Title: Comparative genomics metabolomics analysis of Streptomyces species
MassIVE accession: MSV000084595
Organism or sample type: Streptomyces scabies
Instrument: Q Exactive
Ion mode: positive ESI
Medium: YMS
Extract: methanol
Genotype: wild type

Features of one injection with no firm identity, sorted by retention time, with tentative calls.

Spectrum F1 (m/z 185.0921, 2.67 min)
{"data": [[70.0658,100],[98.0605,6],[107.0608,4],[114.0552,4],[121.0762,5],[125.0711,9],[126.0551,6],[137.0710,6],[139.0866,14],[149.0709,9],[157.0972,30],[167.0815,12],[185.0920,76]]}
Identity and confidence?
C8H13N2O3+; most likely C8H12N2O3 as [M+H]+. No structure assigned. Confidence 0.71.
Peak formulas, by exact mass: 70.0658 C4H8N+; 98.0605 C5H8NO+ (loss of C3H5NO2); 107.0608 C6H7N2+ (loss of C2H6O3); 114.0552 C5H8NO2+ (loss of C3H5NO); 121.0762 C7H9N2+ (loss of CH2O2 + H2O); 125.0711 C6H9N2O+ (loss of C2H4O2); 126.0551 C6H8NO2+ (loss of C2H5NO); 137.0710 C7H9N2O+ (loss of CH4O2); 139.0866 C7H11N2O+ (loss of CH2O2); 149.0709 C8H9N2O+ (loss of 2 H2O); 157.0972 C7H13N2O2+ (loss of CO); 167.0815 C8H11N2O2+ (loss of H2O); 185.0920 precursor
Possible structures for C8H12N2O3 [M+H]+ (probability): O=C1NC(CO)C(=O)N2CCCC12: 17%; not listed: 83%

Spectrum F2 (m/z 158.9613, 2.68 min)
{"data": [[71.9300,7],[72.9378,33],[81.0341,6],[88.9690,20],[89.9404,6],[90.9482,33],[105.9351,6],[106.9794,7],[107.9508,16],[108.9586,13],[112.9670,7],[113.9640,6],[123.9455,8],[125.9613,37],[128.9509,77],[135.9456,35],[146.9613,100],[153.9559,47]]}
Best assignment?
Likely inorganic or metal-containing ion. Confidence 0.80.

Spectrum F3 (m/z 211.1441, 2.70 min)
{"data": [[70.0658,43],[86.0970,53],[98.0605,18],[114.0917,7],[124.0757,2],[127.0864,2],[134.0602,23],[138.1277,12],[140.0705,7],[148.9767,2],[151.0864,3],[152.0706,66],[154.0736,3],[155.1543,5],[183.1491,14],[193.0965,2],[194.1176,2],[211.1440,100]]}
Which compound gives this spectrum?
[M+H]+ of C11H18N2O2; a weak lead is Cyclo(proline-leucine), CC(C)CC1NC(=O)C2CCCN2C1=O or something close to it. Likely class: Carboxylic acids and derivatives. Confidence 0.56.
Peak formulas, by exact mass: 70.0658 C4H8N+; 86.0970 C5H12N+; 98.0605 C5H8NO+; 114.0917 C6H12NO+ (loss of C5H7NO); 134.0602 C8H8NO+ (loss of C3H11NO); 138.1277 C9H16N+ (loss of C2H3NO2); 140.0705 C7H10NO2+ (loss of C4H9N); 151.0864 C8H11N2O+ (loss of C3H8O); 152.0706 C8H10NO2+ (loss of C3H9N); 155.1543 C9H19N2+ (loss of C2O2); 183.1491 C10H19N2O+ (loss of CO); 211.1440 precursor
Possible structures for C11H18N2O2 [M+H]+ (probability): Cyclo(proline-leucine), CC(C)CC1NC(=O)C2CCCN2C1=O: 36%; not listed: 64%

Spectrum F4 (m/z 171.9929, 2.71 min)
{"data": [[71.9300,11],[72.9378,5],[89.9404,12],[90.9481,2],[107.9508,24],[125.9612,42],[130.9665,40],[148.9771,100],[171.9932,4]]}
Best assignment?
Likely inorganic or metal-containing ion. Confidence 0.80.

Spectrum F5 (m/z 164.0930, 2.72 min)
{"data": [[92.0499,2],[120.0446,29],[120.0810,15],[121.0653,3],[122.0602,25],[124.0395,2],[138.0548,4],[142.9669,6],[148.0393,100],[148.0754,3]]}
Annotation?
The ion is C7H10N5+. A better scan would help confirm this. Some main peaks are unassigned, so the spectrum may be mixed.

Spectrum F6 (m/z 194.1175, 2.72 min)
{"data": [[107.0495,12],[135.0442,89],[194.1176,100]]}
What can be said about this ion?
[M]+ of C11H16NO2; a weak lead is (4-carboxyphenyl)methyl-trimethylazanium, C[N+](C)(C)Cc1ccc(C(=O)O)cc1 or something close to it. Confidence 0.52.
Peak formulas, by exact mass: 107.0495 C7H7O+ (loss of C4H9NO); 135.0442 C8H7O2+ (loss of C3H9N); 194.1176 precursor
Possible structures for C11H16NO2 [M]+ (probability): (4-carboxyphenyl)methyl-trimethylazanium, C[N+](C)(C)Cc1ccc(C(=O)O)cc1: 34%; (3-carboxyphenyl)methyl-trimethylazanium, C[N+](C)(C)Cc1cccc(C(=O)O)c1: 6%; not listed: 60%

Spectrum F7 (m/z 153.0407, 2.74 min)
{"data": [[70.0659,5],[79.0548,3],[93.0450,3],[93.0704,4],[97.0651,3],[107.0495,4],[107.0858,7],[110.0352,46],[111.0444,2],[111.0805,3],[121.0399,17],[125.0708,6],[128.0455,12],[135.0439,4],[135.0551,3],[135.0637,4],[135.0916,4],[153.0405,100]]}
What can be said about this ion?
C5H5N4O2+; most likely C5H4N4O2 as [M+H]+. No structure assigned. Confidence 0.87.
Peak formulas, by exact mass: 110.0352 C4H4N3O+ (loss of HNCO); 153.0405 precursor
Possible structures for C5H4N4O2 [M+H]+ (probability): Oxypurinol, O=c1nc2[nH][nH]cc-2c(=O)[nH]1: 25%; 7-hydroxy-1H-pyrazolo[5,4-d]pyrimidin-4-one, O=c1ncn(O)c2[nH]ncc12: 3%; not listed: 72%

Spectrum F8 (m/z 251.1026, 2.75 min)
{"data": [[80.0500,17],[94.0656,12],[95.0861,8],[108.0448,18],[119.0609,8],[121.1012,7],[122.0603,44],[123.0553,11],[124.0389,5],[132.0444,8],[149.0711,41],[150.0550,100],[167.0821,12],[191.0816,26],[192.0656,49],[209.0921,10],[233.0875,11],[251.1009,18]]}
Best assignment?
C12H15N2O4+; most likely C12H14N2O4 as [M+H]+. No structure assigned. Confidence 0.76.
Peak formulas, by exact mass: 80.0500 C5H6N+; 94.0656 C6H8N+; 95.0861 C7H11+; 108.0448 C6H6NO+; 119.0609 C7H7N2+; 121.1012 C9H13+; 122.0603 C7H8NO+; 123.0553 C6H7N2O+; 124.0389 C6H6NO2+; 132.0444 C8H6NO+; 149.0711 C8H9N2O+; 150.0550 C8H8NO2+; 167.0821 C8H11N2O2+ (loss of C4H4O2); 191.0816 C10H11N2O2+ (loss of C2H4O2); 192.0656 C10H10NO3+ (loss of C2H5NO); 209.0921 C10H13N2O3+ (loss of C2H2O); 251.1009 precursor

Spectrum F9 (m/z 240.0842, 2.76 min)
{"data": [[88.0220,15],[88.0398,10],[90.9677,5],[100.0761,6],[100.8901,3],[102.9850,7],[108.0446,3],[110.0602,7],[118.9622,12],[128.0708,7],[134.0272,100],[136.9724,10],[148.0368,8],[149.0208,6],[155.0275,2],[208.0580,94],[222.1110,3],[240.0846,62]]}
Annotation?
Best ion formula, uncertain: C9H15NNaO5+. This ion alone may not settle the call.

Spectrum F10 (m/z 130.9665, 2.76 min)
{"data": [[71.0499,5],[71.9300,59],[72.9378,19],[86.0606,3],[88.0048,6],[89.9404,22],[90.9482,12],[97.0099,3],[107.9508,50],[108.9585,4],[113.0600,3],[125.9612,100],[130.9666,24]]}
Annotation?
Likely inorganic or metal-containing ion. Confidence 0.80.

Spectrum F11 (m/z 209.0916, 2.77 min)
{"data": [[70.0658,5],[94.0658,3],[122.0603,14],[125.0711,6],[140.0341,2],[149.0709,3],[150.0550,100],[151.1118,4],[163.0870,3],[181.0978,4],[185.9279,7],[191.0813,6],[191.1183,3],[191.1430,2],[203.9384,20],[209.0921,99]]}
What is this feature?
C10H13N2O3+; most likely C10H12N2O3 as [M+H]+. No structure assigned. Confidence 0.71.
Peak formulas, by exact mass: 70.0658 C4H8N+; 122.0603 C7H8NO+ (loss of C3H5NO2); 125.0711 C6H9N2O+ (loss of C4H4O2); 150.0550 C8H8NO2+ (loss of C2H5NO); 181.0978 C9H13N2O2+ (loss of CO); 191.0813 C10H11N2O2+ (loss of H2O); 209.0921 precursor

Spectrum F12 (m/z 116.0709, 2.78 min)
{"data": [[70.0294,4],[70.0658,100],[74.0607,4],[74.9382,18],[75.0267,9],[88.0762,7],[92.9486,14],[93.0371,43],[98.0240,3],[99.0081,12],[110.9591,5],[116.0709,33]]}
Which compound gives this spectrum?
[M+H]+ of C5H9NO2, probably Proline, O=C(O)C1CCCN1. Confidence 0.80.
Peak formulas, by exact mass: 70.0294 C3H4NO+ (loss of C2H6O); 70.0658 C4H8N+ pyrrolinium (proline/pyrrolidine immonium); 88.0762 C4H10NO+ (loss of CO); 116.0709 precursor
Possible structures for C5H9NO2 [M+H]+ (probability): Proline, O=C(O)C1CCCN1: 80%; not listed: 20%

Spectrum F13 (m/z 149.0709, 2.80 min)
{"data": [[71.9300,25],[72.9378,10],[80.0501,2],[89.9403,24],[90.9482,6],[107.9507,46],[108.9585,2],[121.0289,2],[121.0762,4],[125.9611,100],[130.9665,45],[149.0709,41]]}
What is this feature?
The ion is C8H9N2O+. A better scan would help confirm this. Some main peaks are unassigned, so the spectrum may be mixed.

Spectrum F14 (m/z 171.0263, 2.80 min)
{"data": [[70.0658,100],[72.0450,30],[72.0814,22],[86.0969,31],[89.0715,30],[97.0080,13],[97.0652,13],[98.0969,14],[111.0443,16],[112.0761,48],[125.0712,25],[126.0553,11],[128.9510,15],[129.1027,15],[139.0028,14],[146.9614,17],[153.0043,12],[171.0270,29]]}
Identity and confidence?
No confident match or formula.

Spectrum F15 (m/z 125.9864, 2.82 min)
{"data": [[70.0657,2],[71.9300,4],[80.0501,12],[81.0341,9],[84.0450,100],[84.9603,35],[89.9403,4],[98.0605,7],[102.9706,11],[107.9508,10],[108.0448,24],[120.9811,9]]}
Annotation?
Likely inorganic or metal-containing ion. A better scan would help confirm this. Confidence 0.78.
